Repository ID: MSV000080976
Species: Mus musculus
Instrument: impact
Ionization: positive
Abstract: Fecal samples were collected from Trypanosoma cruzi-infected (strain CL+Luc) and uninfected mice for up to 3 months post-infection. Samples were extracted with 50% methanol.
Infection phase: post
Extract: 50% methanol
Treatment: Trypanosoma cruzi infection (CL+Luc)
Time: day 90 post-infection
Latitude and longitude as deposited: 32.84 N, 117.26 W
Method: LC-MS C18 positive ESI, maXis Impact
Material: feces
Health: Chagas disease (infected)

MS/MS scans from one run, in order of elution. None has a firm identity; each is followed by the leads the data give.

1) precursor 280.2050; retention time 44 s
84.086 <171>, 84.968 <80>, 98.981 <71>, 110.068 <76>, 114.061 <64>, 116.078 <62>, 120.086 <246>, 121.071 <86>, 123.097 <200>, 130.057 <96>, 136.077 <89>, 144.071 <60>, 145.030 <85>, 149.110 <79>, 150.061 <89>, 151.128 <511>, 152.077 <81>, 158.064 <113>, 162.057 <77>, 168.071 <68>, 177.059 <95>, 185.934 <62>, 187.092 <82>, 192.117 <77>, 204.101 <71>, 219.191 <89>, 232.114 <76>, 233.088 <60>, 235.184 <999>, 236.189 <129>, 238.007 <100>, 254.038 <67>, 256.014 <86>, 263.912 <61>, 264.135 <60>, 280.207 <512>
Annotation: Neutral losses: CH3NO to 235.184. Fragments with one fitting formula: 136.077 C8H10NO+.

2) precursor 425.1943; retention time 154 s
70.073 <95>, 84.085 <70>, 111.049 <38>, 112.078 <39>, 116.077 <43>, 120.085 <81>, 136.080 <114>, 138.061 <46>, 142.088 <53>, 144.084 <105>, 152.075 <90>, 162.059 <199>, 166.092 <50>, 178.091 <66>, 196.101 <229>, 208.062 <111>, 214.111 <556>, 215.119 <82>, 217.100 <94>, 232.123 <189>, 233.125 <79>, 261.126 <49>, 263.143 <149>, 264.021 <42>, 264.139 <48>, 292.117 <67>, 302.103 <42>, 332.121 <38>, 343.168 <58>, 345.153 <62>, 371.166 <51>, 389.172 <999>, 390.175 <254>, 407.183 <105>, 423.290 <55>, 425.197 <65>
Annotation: Neutral losses: H2O to 407.183, 2 H2O to 389.172. Fragments with one fitting formula: 142.088 C7H12NO2+.

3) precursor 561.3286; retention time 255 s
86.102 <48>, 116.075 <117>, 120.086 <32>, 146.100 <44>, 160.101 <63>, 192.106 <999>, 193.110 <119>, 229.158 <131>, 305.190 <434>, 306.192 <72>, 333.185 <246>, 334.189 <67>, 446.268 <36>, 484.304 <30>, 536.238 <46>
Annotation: Ion formula probably C29H45N4O7+.

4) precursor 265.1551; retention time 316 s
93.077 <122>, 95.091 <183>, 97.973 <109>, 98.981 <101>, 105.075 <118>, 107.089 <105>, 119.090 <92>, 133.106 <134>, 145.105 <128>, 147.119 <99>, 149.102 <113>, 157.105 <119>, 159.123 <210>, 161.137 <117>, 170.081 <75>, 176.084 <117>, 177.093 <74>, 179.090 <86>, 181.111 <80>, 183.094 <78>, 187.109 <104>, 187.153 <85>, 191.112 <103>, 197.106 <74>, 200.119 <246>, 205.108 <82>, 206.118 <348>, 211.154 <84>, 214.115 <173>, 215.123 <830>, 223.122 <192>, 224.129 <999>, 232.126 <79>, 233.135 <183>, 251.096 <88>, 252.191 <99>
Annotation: Neutral losses: C6H6 to 187.109. Fragments with one fitting formula: 147.119 C11H15+.

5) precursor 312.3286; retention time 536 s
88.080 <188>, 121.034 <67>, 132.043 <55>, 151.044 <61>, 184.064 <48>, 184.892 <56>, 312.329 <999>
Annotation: Composition C20H42NO+; not identified further. This scan alone may not settle the call.

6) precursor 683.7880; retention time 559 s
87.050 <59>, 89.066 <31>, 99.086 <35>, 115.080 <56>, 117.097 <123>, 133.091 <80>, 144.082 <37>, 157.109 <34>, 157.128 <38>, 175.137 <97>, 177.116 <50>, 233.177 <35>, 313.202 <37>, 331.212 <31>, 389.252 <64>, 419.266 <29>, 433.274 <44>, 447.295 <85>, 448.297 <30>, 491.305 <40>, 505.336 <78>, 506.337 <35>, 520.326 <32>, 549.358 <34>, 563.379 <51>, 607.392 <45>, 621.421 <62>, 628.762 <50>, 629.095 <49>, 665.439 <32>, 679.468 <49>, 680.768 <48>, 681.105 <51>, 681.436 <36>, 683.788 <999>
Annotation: Fragments with one fitting formula: 157.109 C6H13N4O+, 144.082 C10H10N+.
